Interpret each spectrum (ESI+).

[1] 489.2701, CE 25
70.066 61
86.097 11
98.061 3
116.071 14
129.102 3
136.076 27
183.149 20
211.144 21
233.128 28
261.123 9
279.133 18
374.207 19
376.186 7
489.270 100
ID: [M+H]+ of C25H36N4O6; a weak lead is CC(C)CC(N)C(=O)N1CCCC1C(=O)NC(Cc1ccc(O)cc1)C(=O)N1CCCC1C(=O)O or something close to it. Likely class: Polypeptides. (p = 0.67).
Ranked candidates for C25H36N4O6 [M+H]+: 67% CC(C)CC(N)C(=O)N1CCCC1C(=O)NC(Cc1ccc(O)cc1)C(=O)N1CCCC1C(=O)O; 4% CCC(C)C(N)C(=O)N1CCCC1C(=O)NC(Cc1ccc(O)cc1)C(=O)N1CCCC1C(=O)O (in silico); 29% not listed
Assigned peaks: 489.270 C25H37N4O6+ precursor; 376.186 C19H26N3O5+; 374.207 C20H28N3O4+; 279.133 C14H19N2O4+; 261.123 C14H17N2O3+; 233.128 C13H17N2O2+; 211.144 C11H19N2O2+; 183.149 C10H19N2O+; 136.076 C8H10NO+; 129.102 C6H13N2O+; 116.071 C5H10NO2+; 98.061 C5H8NO+; 86.097 C5H12N+; 70.066 C4H8N+

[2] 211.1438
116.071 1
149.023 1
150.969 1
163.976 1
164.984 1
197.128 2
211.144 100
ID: C11H19N2O2+; most likely C11H18N2O2 as [M+H]+. No structure assigned.

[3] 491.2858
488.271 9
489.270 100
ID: Composition C25H39N4O6+; not identified further. A better scan would help confirm this.

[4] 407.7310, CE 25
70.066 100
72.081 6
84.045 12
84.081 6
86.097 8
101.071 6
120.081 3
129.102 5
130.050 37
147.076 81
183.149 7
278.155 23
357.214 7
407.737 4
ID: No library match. No formula scored well. By mass alone: 147.076 C5H11N2O3+, 130.050 C5H8NO3+, 101.071 C4H9N2O+, 86.097 C5H12N+, 84.081 C5H10N+, 84.045 C4H6NO+, 72.081 C4H10N+.

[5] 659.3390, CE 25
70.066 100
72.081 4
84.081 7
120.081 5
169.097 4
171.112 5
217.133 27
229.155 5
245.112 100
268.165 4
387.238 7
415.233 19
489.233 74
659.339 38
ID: [M+H]+ of C32H46N6O9; probably CC(NC(=O)C(N)C(C)C)C(=O)N1CCCC1C(=O)NC(Cc1ccccc1)C(=O)N1CCCC1C(=O)NC(CCC(=O)O)C(=O)O or a near isomer. Likely class: Carboxylic acids and derivatives. (p = 0.72).
Ranked candidates for C32H46N6O9 [M+H]+: 72% CC(NC(=O)C(N)C(C)C)C(=O)N1CCCC1C(=O)NC(Cc1ccccc1)C(=O)N1CCCC1C(=O)NC(CCC(=O)O)C(=O)O; 28% not listed
Assigned peaks: 659.339 C32H47N6O9+ precursor; 489.233 C24H33N4O7+; 387.238 C20H35O7+; 245.112 C8H15N5O4+•; 229.155 C11H21N2O3+; 217.133 C13H17N2O+; 171.112 C8H15N2O2+; 169.097 C8H13N2O2+; 120.081 C8H10N+; 84.081 C5H10N+; 70.066 C4H8N+

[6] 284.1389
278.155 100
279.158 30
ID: Composition C16H18N3O2+; not identified further. A better scan would help confirm this. Much of the strong signal is not assigned to this ion.

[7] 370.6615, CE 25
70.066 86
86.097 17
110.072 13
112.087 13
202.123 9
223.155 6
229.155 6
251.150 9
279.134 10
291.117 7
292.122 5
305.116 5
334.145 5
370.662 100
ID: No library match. No formula scored well. By mass alone: 112.087 C5H10N3+, 110.072 C5H8N3+, 86.097 C5H12N+.

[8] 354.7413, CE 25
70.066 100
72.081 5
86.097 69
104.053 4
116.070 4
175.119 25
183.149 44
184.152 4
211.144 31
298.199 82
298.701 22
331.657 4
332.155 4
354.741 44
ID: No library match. No formula scored well. By mass alone: 86.097 C5H12N+, 70.066 C4H8N+.

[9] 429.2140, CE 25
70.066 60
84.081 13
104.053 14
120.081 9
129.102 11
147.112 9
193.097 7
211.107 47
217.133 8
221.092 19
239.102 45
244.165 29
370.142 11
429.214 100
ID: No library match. No formula scored well. Mass differences fit C3H9N to 370.142. By mass alone: 147.112 C6H15N2O2+, 129.102 C6H13N2O+, 120.081 C8H10N+, 84.081 C5H10N+.

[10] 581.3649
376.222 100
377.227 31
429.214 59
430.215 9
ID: [M+H]+ of C28H48N6O7; a weak lead is CC(C)CC(NC(=O)C(NC(=O)C1CCCN1)C(C)C)C(=O)NCC(=O)N1CCCC1C(=O)NC(C(=O)O)C(C)C or something close to it. Likely class: Polypeptides. A better scan would help confirm this. (p = 0.50).
Ranked candidates for C28H48N6O7 [M+H]+: 38% CC(C)CC(NC(=O)C(NC(=O)C1CCCN1)C(C)C)C(=O)NCC(=O)N1CCCC1C(=O)NC(C(=O)O)C(C)C; 62% not listed
Assigned peaks: 376.222 C20H30N3O4+

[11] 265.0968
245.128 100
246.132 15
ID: Composition C16H13N2O2+; not identified further. A better scan would help confirm this. Much of the strong signal is not assigned to this ion.

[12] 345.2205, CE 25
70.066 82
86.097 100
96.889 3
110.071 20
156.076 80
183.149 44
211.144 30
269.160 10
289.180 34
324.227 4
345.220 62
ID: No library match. No formula scored well. By mass alone: 110.071 C5H8N3+, 86.097 C5H12N+.

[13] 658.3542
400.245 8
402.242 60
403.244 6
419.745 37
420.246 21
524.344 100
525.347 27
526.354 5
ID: Composition C32H48N7O8+; not identified further. A better scan would help confirm this.

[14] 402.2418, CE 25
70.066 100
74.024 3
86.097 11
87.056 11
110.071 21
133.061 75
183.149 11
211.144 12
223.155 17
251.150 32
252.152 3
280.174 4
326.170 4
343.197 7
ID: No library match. No formula scored well. By mass alone: 110.071 C5H8N3+, 87.056 C3H7N2O+, 86.097 C5H12N+.

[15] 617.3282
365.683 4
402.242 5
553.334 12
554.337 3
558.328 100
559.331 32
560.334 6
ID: C30H45N6O8+; most likely C30H44N6O8 as [M+H]+. No structure assigned. Likely class: Polypeptides. A better scan would help confirm this. (p = 0.93).
Ranked candidates for C30H44N6O8 [M+H]+: 7% CC(C)CC(NC(=O)C1CCCN1C(=O)C(Cc1ccccc1)NC(=O)C1CCCN1C(=O)CN)C(=O)NC(CO)C(=O)O (in silico); 7% CCC(C)C(NC(=O)C1CCCN1C(=O)C(Cc1ccccc1)NC(=O)C1CCCN1C(=O)CN)C(=O)NC(CO)C(=O)O (in silico); 86% not listed
Assigned peaks: 558.328 C29H44N5O6+
